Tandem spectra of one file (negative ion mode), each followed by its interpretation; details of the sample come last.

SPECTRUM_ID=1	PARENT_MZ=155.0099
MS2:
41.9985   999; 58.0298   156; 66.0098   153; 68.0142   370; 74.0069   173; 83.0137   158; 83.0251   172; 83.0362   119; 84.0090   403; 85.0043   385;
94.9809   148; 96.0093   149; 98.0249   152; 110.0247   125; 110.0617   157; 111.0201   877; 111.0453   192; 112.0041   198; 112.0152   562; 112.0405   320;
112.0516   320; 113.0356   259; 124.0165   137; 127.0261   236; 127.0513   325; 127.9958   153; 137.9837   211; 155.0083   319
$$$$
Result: Precursor loses CO2 to 111.0201. By mass alone: 112.0041 C4H2NO3-, 111.0201 C4H3N2O2-, 96.0093 C4H2NO2-, 84.0090 C3H2NO2-, 83.0251 C3H3N2O-, 83.0137 C4H3O2-, 68.0142 C3H2NO-. The spectrum may be mixed. RT 0.5 min. Collision energy 30.

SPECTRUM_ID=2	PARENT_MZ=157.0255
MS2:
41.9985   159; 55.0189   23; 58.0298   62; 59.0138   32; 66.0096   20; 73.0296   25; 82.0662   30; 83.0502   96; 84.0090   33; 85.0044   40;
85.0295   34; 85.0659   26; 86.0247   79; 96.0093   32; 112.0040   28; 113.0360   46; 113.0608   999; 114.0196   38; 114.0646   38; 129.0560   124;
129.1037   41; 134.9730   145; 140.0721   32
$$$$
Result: Ion formula C5H5N2O4-; adduct and structure open. Some main peaks are unassigned, so the spectrum may be mixed. The spectrum may be mixed. RT 0.6 min. Collision energy 30.

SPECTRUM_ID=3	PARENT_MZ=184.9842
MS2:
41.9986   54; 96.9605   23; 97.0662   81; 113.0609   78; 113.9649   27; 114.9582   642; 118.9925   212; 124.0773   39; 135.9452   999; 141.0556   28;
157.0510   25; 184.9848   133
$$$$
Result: Unassigned. The spectrum may be mixed. RT 0.6 min. Collision energy 30.

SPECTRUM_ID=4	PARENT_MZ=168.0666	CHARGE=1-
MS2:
41.9986   684 (CNO-); 68.9955   457; 73.0296   149 (C3H5O2-); 73.9803   191; 76.9701   400; 82.0665   181 (C5H8N-); 85.0408   198; 94.9804   464; 96.0457   240 (C5H6NO-); 97.0408   199;
98.0248   639 (C4H4NO2-); 108.0458   252 (C6H6NO-); 112.0404   999 (C5H6NO2-); 123.0563   162; 124.0159   219 (C6H4O3-•); 124.0397   441 (C6H6NO2-); 124.0766   725 (C7H10NO-); 125.0359   325; 125.0610   233 (C7H9O2-); 126.0199   243 (C5H4NO3-);
139.9993   178; 140.0717   357 (C7H10NO2-); 141.0669   190; 149.0101   304; 150.9892   280; 151.0523   155; 151.9990   268; 168.0659   999 (C8H10NO3- (precursor))
$$$$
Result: Tentative composition C8H10NO3-. Confidence 0.81. RT 0.6 min. Collision energy 30.

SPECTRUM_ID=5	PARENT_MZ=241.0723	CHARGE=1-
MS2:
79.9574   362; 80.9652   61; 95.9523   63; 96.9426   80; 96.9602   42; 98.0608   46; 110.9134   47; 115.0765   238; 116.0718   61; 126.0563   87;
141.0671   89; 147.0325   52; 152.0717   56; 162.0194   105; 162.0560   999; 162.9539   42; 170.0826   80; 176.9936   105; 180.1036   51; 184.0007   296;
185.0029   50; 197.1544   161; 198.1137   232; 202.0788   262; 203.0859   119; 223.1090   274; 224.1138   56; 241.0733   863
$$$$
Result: Likely multiply charged ion. Another ion of the same compound would help confirm this. Confidence 0.90. The spectrum may be mixed. RT 0.6 min. Collision energy 30.

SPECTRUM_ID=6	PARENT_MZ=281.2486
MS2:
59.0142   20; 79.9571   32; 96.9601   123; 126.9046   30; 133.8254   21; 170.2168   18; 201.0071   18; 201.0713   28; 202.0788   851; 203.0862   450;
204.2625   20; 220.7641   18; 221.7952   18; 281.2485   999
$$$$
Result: Ion formula C18H33O2-; adduct and structure open. Some main peaks are unassigned, so the spectrum may be mixed. RT 0.6 min. Collision energy 30.

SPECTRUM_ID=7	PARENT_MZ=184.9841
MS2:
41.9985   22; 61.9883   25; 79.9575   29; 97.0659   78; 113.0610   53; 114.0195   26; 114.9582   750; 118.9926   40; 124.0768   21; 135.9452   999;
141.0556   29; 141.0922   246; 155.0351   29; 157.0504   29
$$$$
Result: Unassigned. The spectrum may be mixed. RT 0.6 min. Collision energy 30.

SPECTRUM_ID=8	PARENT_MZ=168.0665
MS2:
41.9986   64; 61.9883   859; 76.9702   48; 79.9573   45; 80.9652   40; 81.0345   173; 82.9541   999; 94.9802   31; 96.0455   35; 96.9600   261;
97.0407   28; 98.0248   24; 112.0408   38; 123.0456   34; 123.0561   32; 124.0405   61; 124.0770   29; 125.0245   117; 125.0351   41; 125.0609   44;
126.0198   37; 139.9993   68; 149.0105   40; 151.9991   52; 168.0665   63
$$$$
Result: Tentative composition C8H10NO3-. A better scan would help confirm this. Some main peaks are unassigned, so the spectrum may be mixed. The spectrum may be mixed. RT 0.7 min. Collision energy 30.

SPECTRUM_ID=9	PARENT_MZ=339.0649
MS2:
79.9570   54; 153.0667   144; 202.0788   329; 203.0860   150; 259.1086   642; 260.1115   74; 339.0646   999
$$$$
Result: Precursor loses SO3 to 259.1086. By mass alone: 153.0667 C7H9N2O2-. The spectrum may be mixed. RT 0.7 min. Collision energy 30.

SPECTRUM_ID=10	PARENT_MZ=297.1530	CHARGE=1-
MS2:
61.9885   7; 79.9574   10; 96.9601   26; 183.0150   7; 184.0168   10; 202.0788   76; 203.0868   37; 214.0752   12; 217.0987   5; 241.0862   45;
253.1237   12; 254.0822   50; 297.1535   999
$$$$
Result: Tentative composition C16H25O3S-. A better scan would help confirm this. RT 0.7 min. Collision energy 30.

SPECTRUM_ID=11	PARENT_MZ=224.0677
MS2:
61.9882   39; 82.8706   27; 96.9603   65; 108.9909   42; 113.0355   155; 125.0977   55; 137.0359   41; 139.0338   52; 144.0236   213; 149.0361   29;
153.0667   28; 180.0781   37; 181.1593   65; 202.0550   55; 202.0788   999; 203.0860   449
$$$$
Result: Tentative composition C9H10N3O4-. Another ion of the same compound would help confirm this. Some main peaks are unassigned, so the spectrum may be mixed. RT 0.7 min. Collision energy 30.

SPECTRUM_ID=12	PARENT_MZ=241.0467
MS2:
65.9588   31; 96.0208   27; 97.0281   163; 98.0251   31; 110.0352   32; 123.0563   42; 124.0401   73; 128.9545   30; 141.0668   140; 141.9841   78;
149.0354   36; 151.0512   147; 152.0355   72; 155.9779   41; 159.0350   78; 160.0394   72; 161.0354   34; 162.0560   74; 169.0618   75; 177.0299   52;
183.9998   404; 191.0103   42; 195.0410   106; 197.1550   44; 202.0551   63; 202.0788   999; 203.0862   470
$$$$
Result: Tentative composition C9H9N2O6-. This spectrum alone may not be enough to confirm it. The spectrum may be mixed. RT 0.7 min. Collision energy 30.

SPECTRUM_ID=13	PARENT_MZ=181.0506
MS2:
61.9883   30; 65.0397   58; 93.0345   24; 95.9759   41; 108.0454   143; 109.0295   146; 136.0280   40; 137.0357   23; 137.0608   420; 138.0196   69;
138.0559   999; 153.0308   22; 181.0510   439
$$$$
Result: Ion C9H9O4-, likely [M-H]- of C9H10O4; structure open. Some main peaks are unassigned, so the spectrum may be mixed. RT 0.7 min. Collision energy 30.

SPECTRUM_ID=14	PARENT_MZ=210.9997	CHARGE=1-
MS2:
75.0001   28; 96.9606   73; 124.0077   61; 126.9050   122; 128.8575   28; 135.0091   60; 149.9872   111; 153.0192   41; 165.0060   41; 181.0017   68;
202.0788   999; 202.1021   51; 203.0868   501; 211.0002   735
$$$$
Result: Ion C7H3N2O6-, likely [M-H]- of C7H4N2O6; structure open. Some main peaks are unassigned, so the spectrum may be mixed. RT 0.7 min. Collision energy 30.

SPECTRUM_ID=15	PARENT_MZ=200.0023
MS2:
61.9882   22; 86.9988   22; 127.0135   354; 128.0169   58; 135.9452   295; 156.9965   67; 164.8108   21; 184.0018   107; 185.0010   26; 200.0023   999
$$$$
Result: Ion formula C7H6NO4S-; adduct and structure open. A better scan would help confirm this. RT 0.7 min. Collision energy 30.

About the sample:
Acquired on: Thermo Orbitrap Exploris 120
Sample metadata: run type: pooled QC; chromatography: HILIC; ACQUITY UPLC BEH Amide (150 x 2.1 mm, 1.7 μm); material: Tumor cells
Dataset: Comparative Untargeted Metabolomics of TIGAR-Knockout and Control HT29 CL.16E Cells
